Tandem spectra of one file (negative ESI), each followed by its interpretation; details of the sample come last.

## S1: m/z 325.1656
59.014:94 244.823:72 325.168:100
Ion formula probably C17H25O6-. This ion alone may not settle the call. Estimated probability 0.77. The spectrum may be mixed. Eluted at 13.8 min. CE 30.
Assigned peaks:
m/z 325.168 C17H25O6- precursor
m/z 59.014 C2H3O2-

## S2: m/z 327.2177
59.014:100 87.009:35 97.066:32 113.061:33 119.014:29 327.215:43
Ion formula probably C18H31O5-. Estimated probability 0.69. The spectrum may be mixed. Eluted at 13.8 min. CE 30.
Assigned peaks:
m/z 327.215 C18H31O5- precursor
m/z 113.061 C6H9O2-
m/z 97.066 C6H9O-
m/z 87.009 C3H3O3-
m/z 59.014 C2H3O2-

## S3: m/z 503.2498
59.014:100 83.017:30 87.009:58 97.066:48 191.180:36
Ion formula probably C24H39O11-. This ion alone may not settle the call. Estimated probability 0.81. The spectrum may be mixed. Eluted at 13.8 min. CE 30.
Assigned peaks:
m/z 191.180 C14H23-
m/z 97.066 C6H9O-
m/z 87.009 C3H3O3-
m/z 59.014 C2H3O2-

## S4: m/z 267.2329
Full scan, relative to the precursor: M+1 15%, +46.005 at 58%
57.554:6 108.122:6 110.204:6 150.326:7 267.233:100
Ion formula probably C17H31O2-. This ion alone may not settle the call. Eluted at 13.8 min. CE 30.

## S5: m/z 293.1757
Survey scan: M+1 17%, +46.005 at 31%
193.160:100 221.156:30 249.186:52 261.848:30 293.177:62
C17H25O4-; most likely C17H26O4 as [M-H]-. No structure assigned. Estimated probability 0.74. Eluted at 13.8 min. CE 30.
Assigned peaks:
m/z 293.177 C17H25O4- precursor
m/z 249.186 C16H25O2- loss of CO2
m/z 193.160 C13H21O- loss of C4H4O3

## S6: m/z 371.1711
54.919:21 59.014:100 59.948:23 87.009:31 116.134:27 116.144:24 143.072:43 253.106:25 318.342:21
Composition C18H27O8-; not identified further. This scan alone may not settle the call. Estimated probability 0.92. The spectrum may be mixed. Eluted at 13.8 min. CE 30.
Assigned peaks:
m/z 143.072 C7H11O3-
m/z 87.009 C3H3O3-
m/z 59.014 C2H3O2-

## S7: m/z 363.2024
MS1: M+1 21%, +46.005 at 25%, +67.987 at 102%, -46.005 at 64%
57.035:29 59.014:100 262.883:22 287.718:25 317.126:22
Ion formula probably C17H31O8-. Estimated probability 0.54. Eluted at 13.8 min. CE 30.
Assigned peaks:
m/z 59.014 C2H3O2-
m/z 57.035 C3H5O-

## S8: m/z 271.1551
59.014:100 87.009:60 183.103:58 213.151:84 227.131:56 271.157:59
Composition C14H23O5-; not identified further. This scan alone may not settle the call. Estimated probability 0.90. The spectrum may be mixed. Eluted at 13.8 min. CE 30.
Assigned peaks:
m/z 271.157 C14H23O5- precursor
m/z 183.103 C10H15O3- loss of C4H8O2
m/z 87.009 C3H3O3- loss of C11H20O2
m/z 59.014 C2H3O2-

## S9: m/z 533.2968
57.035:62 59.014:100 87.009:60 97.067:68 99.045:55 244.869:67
Ion formula probably C26H45O11-. This ion alone may not settle the call. Estimated probability 0.62. The spectrum may be mixed. Eluted at 13.8 min. CE 30.
Assigned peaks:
m/z 99.045 C5H7O2-
m/z 97.067 C6H9O-
m/z 87.009 C3H3O3-
m/z 59.014 C2H3O2-
m/z 57.035 C3H5O-

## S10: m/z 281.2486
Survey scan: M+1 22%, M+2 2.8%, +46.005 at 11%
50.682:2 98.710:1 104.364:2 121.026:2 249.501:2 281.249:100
Ion formula probably C18H33O2-. This scan alone may not settle the call. Eluted at 13.9 min. CE 30.

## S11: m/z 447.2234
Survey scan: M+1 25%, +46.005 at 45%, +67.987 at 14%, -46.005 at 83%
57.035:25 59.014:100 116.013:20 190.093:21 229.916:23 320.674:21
Composition C21H35O10-; not identified further. This scan alone may not settle the call. Estimated probability 0.94. Eluted at 13.9 min. CE 30.
Assigned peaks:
m/z 59.014 C2H3O2-
m/z 57.035 C3H5O-

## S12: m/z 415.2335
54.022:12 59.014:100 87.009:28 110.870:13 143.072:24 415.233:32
Ion formula probably C21H35O8-. Estimated probability 0.53. The spectrum may be mixed. Eluted at 13.9 min. CE 30.
Assigned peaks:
m/z 415.233 C21H35O8- precursor
m/z 143.072 C7H11O3-
m/z 87.009 C3H3O3-
m/z 59.014 C2H3O2-

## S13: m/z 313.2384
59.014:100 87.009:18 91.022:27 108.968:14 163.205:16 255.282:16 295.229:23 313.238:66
Ion formula probably C18H33O4-. Estimated probability 0.76. The spectrum may be mixed. Eluted at 13.9 min. CE 30.
Assigned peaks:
m/z 313.238 C18H33O4- precursor
m/z 87.009 C3H3O3-
m/z 59.014 C2H3O2-

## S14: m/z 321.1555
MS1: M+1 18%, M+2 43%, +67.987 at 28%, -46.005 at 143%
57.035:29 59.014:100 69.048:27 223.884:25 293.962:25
Ion formula probably C14H25O8-. Estimated probability 0.84. Eluted at 13.9 min. CE 30.
Assigned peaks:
m/z 59.014 C2H3O2-
m/z 57.035 C3H5O-

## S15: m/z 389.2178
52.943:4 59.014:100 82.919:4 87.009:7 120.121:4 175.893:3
Ion formula probably C19H33O8-. Estimated probability 0.86. The spectrum may be mixed. Eluted at 13.9 min. CE 30.
Assigned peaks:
m/z 87.009 C3H3O3-
m/z 59.014 C2H3O2-

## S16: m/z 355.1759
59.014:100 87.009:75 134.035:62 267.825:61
Ion formula probably C18H27O7-. This scan alone may not settle the call. Estimated probability 0.76. The spectrum may be mixed. Eluted at 13.9 min. CE 30.
Assigned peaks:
m/z 87.009 C3H3O3-
m/z 59.014 C2H3O2-

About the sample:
Source: Caenorhabditis elegans
Acquired on: Thermo Orbitrap ID-X Tribrid
Medium: NGM plates with OP50, 51 mM NaCl
Method: negative mode lipidomics, C18
Time: day 1 adult
Genotype: osm-8(dr170) mutant
Material: whole worms (day 1 adults)
This injection: sample source: C.Elegans tissue
Data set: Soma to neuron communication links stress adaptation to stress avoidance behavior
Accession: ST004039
